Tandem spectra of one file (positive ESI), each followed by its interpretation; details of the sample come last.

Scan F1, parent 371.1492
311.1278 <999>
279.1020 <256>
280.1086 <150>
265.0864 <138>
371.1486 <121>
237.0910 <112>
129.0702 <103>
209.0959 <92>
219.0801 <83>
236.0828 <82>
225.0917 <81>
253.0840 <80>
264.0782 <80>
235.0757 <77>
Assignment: Tentative composition C21H23O6+. Confidence 0.90. Energy setting: 27.5.
Peak assignments: 129.0702: C10H9+ | 209.0959: C15H13O+ (loss of C6H10O5) | 219.0801: C16H11O+ (loss of C5H12O5) | 225.0917: C15H13O2+ (loss of C6H10O4) | 235.0757: C16H11O2+ (loss of C5H12O4) | 237.0910: C16H13O2+ (loss of C5H10O4) | 265.0864: C17H13O3+ (loss of C4H10O3) | 279.1020: C18H15O3+ (loss of C3H8O3) | 311.1278: C19H19O4+ (loss of C2H4O2) | 371.1486: C21H23O6+ precursor

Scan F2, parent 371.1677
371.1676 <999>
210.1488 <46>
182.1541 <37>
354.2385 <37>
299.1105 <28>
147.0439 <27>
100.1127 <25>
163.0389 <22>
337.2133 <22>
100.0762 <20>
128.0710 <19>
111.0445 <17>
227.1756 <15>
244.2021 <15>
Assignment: Fragments with one fitting formula: 128.0710 C6H10NO2+, 111.0445 C6H7O2+, 100.1127 C6H14N+, 100.0762 C5H10NO+. Energy setting: 27.5.

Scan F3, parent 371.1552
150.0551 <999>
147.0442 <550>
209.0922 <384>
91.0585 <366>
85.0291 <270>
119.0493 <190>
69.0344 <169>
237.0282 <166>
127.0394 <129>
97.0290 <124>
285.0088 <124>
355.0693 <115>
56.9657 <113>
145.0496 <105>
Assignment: Tentative composition C14H27O11+. Some main peaks are unassigned, so the spectrum may be mixed. Energy setting: 27.5.

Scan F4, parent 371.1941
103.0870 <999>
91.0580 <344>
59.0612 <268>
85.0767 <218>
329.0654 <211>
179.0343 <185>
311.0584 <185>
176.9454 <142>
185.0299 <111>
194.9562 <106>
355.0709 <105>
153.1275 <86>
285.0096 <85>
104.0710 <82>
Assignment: Fragments with one fitting formula: 153.1275 C10H17O+, 104.0710 C4H10NO2+, 103.0870 C4H11N2O+, 85.0767 C4H9N2+. Energy setting: 27.5.

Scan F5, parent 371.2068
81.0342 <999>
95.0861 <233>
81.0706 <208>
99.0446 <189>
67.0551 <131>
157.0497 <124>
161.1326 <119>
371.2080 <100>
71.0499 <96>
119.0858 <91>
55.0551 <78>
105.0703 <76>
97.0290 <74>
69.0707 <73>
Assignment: Tentative composition C19H31O7+. Confidence 0.63. Energy setting: 27.5.
Peak assignments: 55.0551: C4H7+ | 67.0551: C5H7+ | 69.0707: C5H9+ | 71.0499: C4H7O+ | 81.0342: C5H5O+ | 81.0706: C6H9+ | 95.0861: C7H11+ | 97.0290: C5H5O2+ | 99.0446: C5H7O2+ | 105.0703: C8H9+ | 119.0858: C9H11+ | 157.0497: C7H9O4+ | 161.1326: C12H17+ | 371.2080: C19H31O7+ precursor

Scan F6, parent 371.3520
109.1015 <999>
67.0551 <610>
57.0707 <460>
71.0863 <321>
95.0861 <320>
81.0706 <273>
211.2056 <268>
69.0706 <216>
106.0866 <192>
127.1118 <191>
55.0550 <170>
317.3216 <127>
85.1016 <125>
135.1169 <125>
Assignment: Tentative composition C23H47O3+. Confidence 0.87. Energy setting: 27.5.
Peak assignments: 55.0550: C4H7+ | 57.0707: C4H9+ | 67.0551: C5H7+ | 69.0706: C5H9+ | 71.0863: C5H11+ | 81.0706: C6H9+ | 85.1016: C6H13+ | 95.0861: C7H11+ | 109.1015: C8H13+ | 127.1118: C8H15O+ | 135.1169: C10H15+ | 211.2056: C14H27O+ (loss of C9H20O2) | 317.3216: C23H41+ (loss of 3 H2O)

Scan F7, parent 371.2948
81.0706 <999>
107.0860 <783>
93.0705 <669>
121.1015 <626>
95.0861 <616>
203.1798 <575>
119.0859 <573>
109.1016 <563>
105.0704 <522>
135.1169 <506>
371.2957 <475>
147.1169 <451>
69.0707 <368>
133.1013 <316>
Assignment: [M+H-2H2O]+ of C25H42O4; probably Methyl Deoxycholate, COC(=O)CCC(C)C1CCC2C3CCC4CC(O)CCC4(C)C3CC(O)C12C or a near isomer. Confidence 0.78. Energy setting: 27.5.
Peak assignments: 69.0707: C5H9+ | 81.0706: C6H9+ | 93.0705: C7H9+ | 95.0861: C7H11+ | 105.0704: C8H9+ | 107.0860: C8H11+ | 109.1016: C8H13+ | 119.0859: C9H11+ | 121.1015: C9H13+ | 133.1013: C10H13+ | 135.1169: C10H15+ | 147.1169: C11H15+ | 203.1798: C15H23+ (loss of C10H16O2) | 371.2957: C25H39O2+ precursor
Possible structures (probability): Methyl Deoxycholate, COC(=O)CCC(C)C1CCC2C3CCC4CC(O)CCC4(C)C3CC(O)C12C as [M+H-2H2O]+, p=0.45 | COC(=O)CCC(C)C1CCC2C3C(O)CC4CC(O)CCC4(C)C3CCC12C as [M+H-2H2O]+, p=0.06 | COC(=O)CCC(C)C1CCC2C3CCC4C=CCCC4(C)C3CC(O)C12C as [M+H-H2O]+, p=0.05 | COC(=O)CCC(C)C1CCC2C3CCC4CC(O)CCC4(C)C3C(O)CC12C as [M+H-2H2O]+, p=0.05 | CC(CCC(=O)O)C1(C)CCC2C3C(O)CC4CC(O)CCC4(C)C3CCC21C as [M+H-2H2O]+, p=0.03 | something else, p=0.36

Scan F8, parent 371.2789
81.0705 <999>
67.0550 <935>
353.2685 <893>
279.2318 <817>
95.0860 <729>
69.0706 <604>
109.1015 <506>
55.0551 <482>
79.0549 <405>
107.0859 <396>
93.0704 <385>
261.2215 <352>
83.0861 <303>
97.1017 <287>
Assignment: Likely formula C21H38O5 ([M+H]+, ion C21H39O5+). Confidence 0.70. Energy setting: 27.5.
Peak assignments: 55.0551: C4H7+ | 67.0550: C5H7+ | 69.0706: C5H9+ | 79.0549: C6H7+ | 81.0705: C6H9+ | 83.0861: C6H11+ | 93.0704: C7H9+ | 95.0860: C7H11+ | 97.1017: C7H13+ | 107.0859: C8H11+ | 109.1015: C8H13+ | 261.2215: C18H29O+ (loss of C3H10O4) | 279.2318: C18H31O2+ (loss of C3H8O3) | 353.2685: C21H37O4+ (loss of H2O)

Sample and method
Source given for the study: Solidago canadensis
Instrument: Q Exactive
Study: Reference metabolome of Solidago canadensis, several tissues, redundant spectra removed
